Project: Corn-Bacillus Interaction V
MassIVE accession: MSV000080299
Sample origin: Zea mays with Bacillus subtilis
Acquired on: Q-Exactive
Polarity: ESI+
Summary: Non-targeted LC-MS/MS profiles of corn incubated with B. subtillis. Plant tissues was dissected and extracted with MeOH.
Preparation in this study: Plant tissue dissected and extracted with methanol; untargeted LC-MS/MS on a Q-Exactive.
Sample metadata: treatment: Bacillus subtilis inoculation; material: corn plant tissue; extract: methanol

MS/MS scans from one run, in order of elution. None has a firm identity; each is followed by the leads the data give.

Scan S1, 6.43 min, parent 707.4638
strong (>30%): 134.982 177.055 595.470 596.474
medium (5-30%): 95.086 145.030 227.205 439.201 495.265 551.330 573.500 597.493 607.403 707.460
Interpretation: Best ion formula, uncertain: C38H69NaO8P+. A better scan would help confirm this.
Candidates for C38H69O8P [M+Na]+, with the chance of each: CCC=CCC=CCC=CCCCCCCCC(=O)OC(COC(=O)CCCCCCCCCCCCCCC)COP(=O)(O)OC (0.12) | CCCC=CCC=CCCCCCCCC(=O)OC(COC(=O)CCCCCCCC=CCCCCCCCC)COP(=O)(O)OC (0.04) | CCC=CCC=CCC=CCCCCCCCCCC(=O)OC(COC(=O)CCCCCCCCCCCCC)COP(=O)(O)OC (0.04) | something else (0.80)
Fragment ions: m/z 707.460 precursor | m/z 177.055 C10H9O3+ | m/z 134.982 CH5NaO4P+ | m/z 95.086 C7H11+

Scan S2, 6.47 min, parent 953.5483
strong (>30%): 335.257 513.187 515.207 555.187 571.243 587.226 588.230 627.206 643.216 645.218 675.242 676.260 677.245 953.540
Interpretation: No annotation.

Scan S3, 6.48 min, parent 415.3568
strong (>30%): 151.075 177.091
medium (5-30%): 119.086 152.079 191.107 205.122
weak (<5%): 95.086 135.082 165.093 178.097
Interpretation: Best ion formula, uncertain: C28H47O2+.
Candidates for C28H46O2 [M+H]+, with the chance of each: CC(C)=CCCC(C)CCCC(C)CCCC1(C)CCc2cc(O)c(C)c(C)c2O1 (0.28) | CC(C)=CCCC(C)CCCC(C)CCCC1(C)CCc2c(C)c(O)cc(C)c2O1 (0.13) | something else (0.59)
Fragment ions: m/z 205.122 C13H17O2+ | m/z 191.107 C12H15O2+ | m/z 177.091 C11H13O2+ | m/z 151.075 C9H11O2+ | m/z 119.086 C9H11+

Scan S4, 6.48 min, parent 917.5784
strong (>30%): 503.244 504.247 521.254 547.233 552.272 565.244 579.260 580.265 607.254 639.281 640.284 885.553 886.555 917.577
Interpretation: Best ion formula, uncertain: C56H77N4O7+.
Candidates for C56H76N4O7 [M+H]+, with the chance of each: C=Cc1c(C)c2cc3nc(c4c5nc(cc6[nH]c(cc1[nH]2)c(C)c6CC)C(C)=C5C(=O)OC4(OC)C(=O)OC)C(CCC(=O)OCC=C(C)CCCC(C)CCCC(C)CCCC(C)C)C3C (0.26) | C=Cc1c2[nH]c(c1C)C=C1N=C(C(=C(O)C(=O)OC)C3=NC(=CC4=NC(=C2)C(C)=C4CC)C(C)=C3C(=O)OC)C(CCC(=O)OCC=C(C)CCCC(C)CCCC(C)CCCC(C)C)C1C (0.04) | something else (0.70)
Fragment ions: m/z 917.577 precursor | m/z 886.555 C55H74N4O6+• | m/z 885.553 C55H73N4O6+ (loss of CH4O) | m/z 639.281 C36H39N4O7+ | m/z 607.254 C35H35N4O6+ | m/z 580.265 C34H36N4O5+• | m/z 579.260 C34H35N4O5+ | m/z 565.244 C33H33N4O5+ | m/z 547.233 C33H31N4O4+

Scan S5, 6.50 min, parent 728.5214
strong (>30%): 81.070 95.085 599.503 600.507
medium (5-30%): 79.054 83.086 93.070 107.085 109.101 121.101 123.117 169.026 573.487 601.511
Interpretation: [M+NH4]+ of C40H71O8P; probably CCCCCC=CCC=CCCCCCCCC(=O)OCC(COP(=O)(O)OC)OC(=O)CCCCCCCC=CCC=CCCCCC or a near isomer.
Candidates for C40H71O8P [M+NH4]+, with the chance of each: CCCCCC=CCC=CCCCCCCCC(=O)OCC(COP(=O)(O)OC)OC(=O)CCCCCCCC=CCC=CCCCCC (0.71) | CCC=CCC=CCC=CCCCCCCCCCC(=O)OC(COC(=O)CCCCCCCC=CCCCCCC)COP(=O)(O)OC (0.03) | something else (0.26)
Fragment ions: m/z 599.503 C39H67O4+ (loss of CH8NO4P) | m/z 573.487 C37H65O4+ (loss of C3H10NO4P) | m/z 169.026 C4H10O5P+ | m/z 123.117 C9H15+ | m/z 121.101 C9H13+ | m/z 109.101 C8H13+ | m/z 107.085 C8H11+ | m/z 95.085 C7H11+ | m/z 93.070 C7H9+ | m/z 83.086 C6H11+ | m/z 81.070 C6H9+ | m/z 79.054 C6H7+

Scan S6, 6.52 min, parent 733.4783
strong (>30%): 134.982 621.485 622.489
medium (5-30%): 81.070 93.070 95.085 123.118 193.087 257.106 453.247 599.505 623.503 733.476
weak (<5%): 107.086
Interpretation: [M+Na]+ of C40H71O8P; a weak lead is CCCCCC=CCC=CCCCCCCCC(=O)OCC(COP(=O)(O)OC)OC(=O)CCCCCCCC=CCC=CCCCCC or something close to it. A better scan would help confirm this.
Candidates for C40H71O8P [M+Na]+, with the chance of each: CCCCCC=CCC=CCCCCCCCC(=O)OCC(COP(=O)(O)OC)OC(=O)CCCCCCCC=CCC=CCCCCC (0.58) | CCC=CCC=CCC=CCCCCCCCCCC(=O)OC(COC(=O)CCCCCCCC=CCCCCCC)COP(=O)(O)OC (0.03) | something else (0.39)
Fragment ions: m/z 733.476 precursor | m/z 623.503 C39H68NaO4+ (loss of CH3O4P) | m/z 193.087 C11H13O3+ | m/z 134.982 CH5NaO4P+ | m/z 107.086 C8H11+ | m/z 95.085 C7H11+ | m/z 93.070 C7H9+ | m/z 81.070 C6H9+

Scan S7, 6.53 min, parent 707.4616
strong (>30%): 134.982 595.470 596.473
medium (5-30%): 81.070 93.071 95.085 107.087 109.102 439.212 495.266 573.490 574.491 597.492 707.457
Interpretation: Best ion formula, uncertain: C38H69NaO8P+. A better scan would help confirm this.
Candidates for C38H69O8P [M+Na]+, with the chance of each: CCC=CCC=CCC=CCCCCCCCC(=O)OC(COC(=O)CCCCCCCCCCCCCCC)COP(=O)(O)OC (0.11) | CCCC=CCC=CCCCCCCCC(=O)OC(COC(=O)CCCCCCCC=CCCCCCCCC)COP(=O)(O)OC (0.04) | CCC=CCC=CCC=CCCCCCCCCCC(=O)OC(COC(=O)CCCCCCCCCCCCC)COP(=O)(O)OC (0.04) | something else (0.81)
Fragment ions: m/z 707.457 precursor | m/z 573.490 C37H65O4+ (loss of CH4NaO4P) | m/z 134.982 CH5NaO4P+ | m/z 107.087 C8H11+ | m/z 95.085 C7H11+ | m/z 93.071 C7H9+ | m/z 81.070 C6H9+

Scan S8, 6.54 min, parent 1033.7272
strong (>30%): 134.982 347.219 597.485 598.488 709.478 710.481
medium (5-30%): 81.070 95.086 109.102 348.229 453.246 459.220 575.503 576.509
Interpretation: Small ions: 109.102 C8H13+, 95.086 C7H11+, 81.070 C6H9+.
